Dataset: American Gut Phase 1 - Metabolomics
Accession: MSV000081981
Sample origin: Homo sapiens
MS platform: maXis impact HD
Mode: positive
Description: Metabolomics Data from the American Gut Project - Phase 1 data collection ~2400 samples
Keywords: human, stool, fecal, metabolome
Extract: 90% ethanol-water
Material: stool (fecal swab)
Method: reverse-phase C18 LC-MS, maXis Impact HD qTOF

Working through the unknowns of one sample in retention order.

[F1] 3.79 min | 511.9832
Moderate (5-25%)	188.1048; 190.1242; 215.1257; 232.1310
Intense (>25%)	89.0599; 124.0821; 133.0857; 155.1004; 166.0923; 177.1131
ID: Small ions: 89.0599 C4H9O2+. Possible markers: 89.0599 (polyethylene glycol unit). No formula scored well. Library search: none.

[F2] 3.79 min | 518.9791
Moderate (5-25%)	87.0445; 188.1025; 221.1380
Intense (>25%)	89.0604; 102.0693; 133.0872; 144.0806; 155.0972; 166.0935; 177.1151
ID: Small ions: 144.0806 C10H10N+, 89.0604 C4H9O2+, 87.0445 C4H7O2+. Possible markers: 89.0604 (polyethylene glycol unit). No formula scored well. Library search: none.

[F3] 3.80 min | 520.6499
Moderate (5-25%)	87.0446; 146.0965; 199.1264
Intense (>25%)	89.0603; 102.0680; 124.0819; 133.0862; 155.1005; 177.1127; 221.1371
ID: Small ions: 146.0965 C10H12N+, 89.0603 C4H9O2+, 87.0446 C4H7O2+. Possible markers: 89.0603 (polyethylene glycol unit). No formula scored well. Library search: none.

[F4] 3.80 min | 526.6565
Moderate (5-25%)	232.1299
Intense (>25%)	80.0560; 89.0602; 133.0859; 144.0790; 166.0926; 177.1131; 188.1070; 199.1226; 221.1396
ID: Small ions: 89.0602 C4H9O2+. Possible markers: 89.0602 (polyethylene glycol unit). No formula scored well. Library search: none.

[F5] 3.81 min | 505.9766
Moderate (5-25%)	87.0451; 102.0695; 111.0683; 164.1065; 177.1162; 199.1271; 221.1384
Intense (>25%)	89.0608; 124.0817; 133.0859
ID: Small ions: 89.0608 C4H9O2+, 87.0451 C4H7O2+. Possible markers: 89.0608 (polyethylene glycol unit). No formula scored well. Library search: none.

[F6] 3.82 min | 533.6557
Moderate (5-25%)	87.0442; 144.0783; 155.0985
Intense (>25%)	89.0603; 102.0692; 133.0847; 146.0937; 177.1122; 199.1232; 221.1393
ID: Small ions: 89.0603 C4H9O2+, 87.0442 C4H7O2+. Possible markers: 89.0603 (polyethylene glycol unit). No formula scored well. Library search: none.

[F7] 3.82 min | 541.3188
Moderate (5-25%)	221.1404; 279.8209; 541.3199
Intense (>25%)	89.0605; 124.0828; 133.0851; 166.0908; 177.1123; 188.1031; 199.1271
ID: Tentative composition C25H49O12+. A better scan would help confirm this.

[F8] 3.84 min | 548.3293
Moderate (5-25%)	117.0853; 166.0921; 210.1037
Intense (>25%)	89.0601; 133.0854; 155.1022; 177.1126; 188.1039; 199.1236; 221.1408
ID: Small ions: 89.0601 C4H9O2+. Possible markers: 89.0601 (polyethylene glycol unit). No formula scored well. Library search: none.

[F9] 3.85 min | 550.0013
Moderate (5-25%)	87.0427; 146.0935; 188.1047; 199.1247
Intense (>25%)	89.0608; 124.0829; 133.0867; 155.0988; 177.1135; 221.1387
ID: Small ions: 89.0608 C4H9O2+. Possible markers: 89.0608 (polyethylene glycol unit). No formula scored well. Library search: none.

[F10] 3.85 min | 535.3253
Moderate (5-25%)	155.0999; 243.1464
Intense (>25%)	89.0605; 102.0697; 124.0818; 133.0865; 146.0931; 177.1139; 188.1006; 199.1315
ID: Tentative composition C30H47O8+. A better scan would help confirm this.

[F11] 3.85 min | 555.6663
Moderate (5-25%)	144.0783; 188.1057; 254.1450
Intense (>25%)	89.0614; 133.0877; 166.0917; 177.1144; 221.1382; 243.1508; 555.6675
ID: No formula scored well. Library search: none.

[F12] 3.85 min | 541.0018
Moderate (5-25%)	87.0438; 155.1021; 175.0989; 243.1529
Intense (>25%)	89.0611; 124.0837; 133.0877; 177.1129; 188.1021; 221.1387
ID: Small ions: 87.0438 C4H7O2+. No formula scored well. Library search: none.

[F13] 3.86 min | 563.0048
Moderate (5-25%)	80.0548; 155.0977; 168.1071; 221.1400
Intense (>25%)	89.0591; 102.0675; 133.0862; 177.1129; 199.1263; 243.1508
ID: Small ions: 89.0591 C4H9O2+. Possible markers: 89.0591 (polyethylene glycol unit). No formula scored well. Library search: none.

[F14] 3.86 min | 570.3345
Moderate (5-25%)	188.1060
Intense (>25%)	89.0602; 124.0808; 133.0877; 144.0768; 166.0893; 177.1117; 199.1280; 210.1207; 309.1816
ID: Small ions: 144.0768 C5H10N3O2+, 89.0602 C4H9O2+. Possible markers: 89.0602 (polyethylene glycol unit). No formula scored well. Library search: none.

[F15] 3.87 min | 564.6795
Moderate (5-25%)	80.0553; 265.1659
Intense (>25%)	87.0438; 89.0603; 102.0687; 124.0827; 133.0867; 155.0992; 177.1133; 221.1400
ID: Small ions: 89.0603 C4H9O2+, 87.0438 C4H7O2+. Possible markers: 89.0603 (polyethylene glycol unit). No formula scored well. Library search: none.

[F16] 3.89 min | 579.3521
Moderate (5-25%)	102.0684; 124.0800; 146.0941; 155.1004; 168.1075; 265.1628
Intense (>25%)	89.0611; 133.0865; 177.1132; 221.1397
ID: Tentative composition C32H51O9+. A better scan would help confirm this.

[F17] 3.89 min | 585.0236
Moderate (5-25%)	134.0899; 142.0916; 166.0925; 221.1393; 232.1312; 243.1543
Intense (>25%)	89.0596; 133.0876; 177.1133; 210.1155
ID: Small ions: 89.0596 C4H9O2+. Possible markers: 89.0596 (polyethylene glycol unit). No formula scored well. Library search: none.

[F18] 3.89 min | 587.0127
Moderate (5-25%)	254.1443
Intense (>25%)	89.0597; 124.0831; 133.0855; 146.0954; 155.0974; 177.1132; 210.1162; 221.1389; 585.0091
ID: Small ions: 89.0597 C4H9O2+. Possible markers: 89.0597 (polyethylene glycol unit). No formula scored well. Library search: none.

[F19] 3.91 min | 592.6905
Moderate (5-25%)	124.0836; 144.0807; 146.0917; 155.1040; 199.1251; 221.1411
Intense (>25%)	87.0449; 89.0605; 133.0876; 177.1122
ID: Small ions: 144.0807 C10H10N+, 89.0605 C4H9O2+, 87.0449 C4H7O2+. Possible markers: 89.0605 (polyethylene glycol unit). No formula scored well. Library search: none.

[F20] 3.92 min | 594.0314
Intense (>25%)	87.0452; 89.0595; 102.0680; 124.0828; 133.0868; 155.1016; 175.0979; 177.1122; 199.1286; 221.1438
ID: Small ions: 89.0595 C4H9O2+, 87.0452 C4H7O2+. Possible markers: 89.0595 (polyethylene glycol unit). No formula scored well. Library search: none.

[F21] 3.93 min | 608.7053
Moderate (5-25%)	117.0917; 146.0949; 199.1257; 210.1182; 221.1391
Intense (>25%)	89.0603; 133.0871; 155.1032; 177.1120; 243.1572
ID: Small ions: 117.0917 C6H13O2+, 89.0603 C4H9O2+. Possible markers: 89.0603 (polyethylene glycol unit). No formula scored well. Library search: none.

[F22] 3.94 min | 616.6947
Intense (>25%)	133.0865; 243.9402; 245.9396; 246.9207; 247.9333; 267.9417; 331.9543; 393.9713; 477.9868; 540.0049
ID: Reads as inorganic or metal-containing ion.

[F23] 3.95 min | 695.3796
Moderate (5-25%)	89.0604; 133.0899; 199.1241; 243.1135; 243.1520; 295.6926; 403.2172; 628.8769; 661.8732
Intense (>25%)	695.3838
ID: Tentative composition C31H60NaO15+. Another ion of the same compound would help confirm this.

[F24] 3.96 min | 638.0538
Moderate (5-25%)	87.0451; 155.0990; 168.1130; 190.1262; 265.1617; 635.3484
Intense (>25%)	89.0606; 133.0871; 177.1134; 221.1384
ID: Small ions: 168.1130 C8H14N3O+, 89.0606 C4H9O2+, 87.0451 C4H7O2+. Possible markers: 89.0606 (polyethylene glycol unit). No formula scored well. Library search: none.

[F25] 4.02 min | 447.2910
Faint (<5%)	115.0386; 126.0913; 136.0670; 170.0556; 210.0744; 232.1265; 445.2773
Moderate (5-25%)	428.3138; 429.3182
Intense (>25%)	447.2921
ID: Tentative composition C21H44NaO8+. Another ion of the same compound would help confirm this.

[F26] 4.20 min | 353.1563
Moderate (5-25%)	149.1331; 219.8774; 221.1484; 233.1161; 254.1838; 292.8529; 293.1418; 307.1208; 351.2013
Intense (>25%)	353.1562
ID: Tentative composition C16H26NaO7+. A better scan would help confirm this.

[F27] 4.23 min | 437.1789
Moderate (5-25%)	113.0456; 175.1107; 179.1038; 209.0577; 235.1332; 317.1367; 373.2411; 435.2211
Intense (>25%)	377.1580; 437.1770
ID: Tentative composition C20H30NaO9+.

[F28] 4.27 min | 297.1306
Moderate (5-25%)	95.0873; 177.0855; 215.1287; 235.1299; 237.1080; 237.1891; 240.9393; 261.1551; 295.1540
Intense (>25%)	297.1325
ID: Composition C13H22NaO6+; not identified further. A better scan would help confirm this.

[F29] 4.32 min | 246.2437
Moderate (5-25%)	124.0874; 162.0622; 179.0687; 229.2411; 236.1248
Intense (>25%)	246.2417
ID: Tentative composition C14H32NO2+.

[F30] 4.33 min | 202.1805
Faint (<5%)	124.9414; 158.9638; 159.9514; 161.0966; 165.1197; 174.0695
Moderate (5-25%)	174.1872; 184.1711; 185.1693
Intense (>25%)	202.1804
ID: Likely formula C11H23NO2 ([M+H]+, ion C11H24NO2+).

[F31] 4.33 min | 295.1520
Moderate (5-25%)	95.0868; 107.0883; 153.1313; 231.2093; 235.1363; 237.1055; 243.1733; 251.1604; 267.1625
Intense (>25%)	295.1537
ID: Tentative composition C14H24NaO5+. A better scan would help confirm this.

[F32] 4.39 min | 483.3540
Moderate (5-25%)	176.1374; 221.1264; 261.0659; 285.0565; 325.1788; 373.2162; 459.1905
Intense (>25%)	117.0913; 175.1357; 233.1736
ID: Tentative composition C24H51O9+. Much of the strong signal is not assigned to this ion.

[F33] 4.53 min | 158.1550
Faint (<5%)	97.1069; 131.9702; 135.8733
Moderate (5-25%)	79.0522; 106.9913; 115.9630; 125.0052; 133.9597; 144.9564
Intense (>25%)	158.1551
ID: Tentative composition C9H20NO+. A better scan would help confirm this.

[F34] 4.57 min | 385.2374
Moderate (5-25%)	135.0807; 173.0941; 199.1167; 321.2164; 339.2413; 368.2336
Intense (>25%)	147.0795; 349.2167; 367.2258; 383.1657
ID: Tentative composition C24H33O4+.
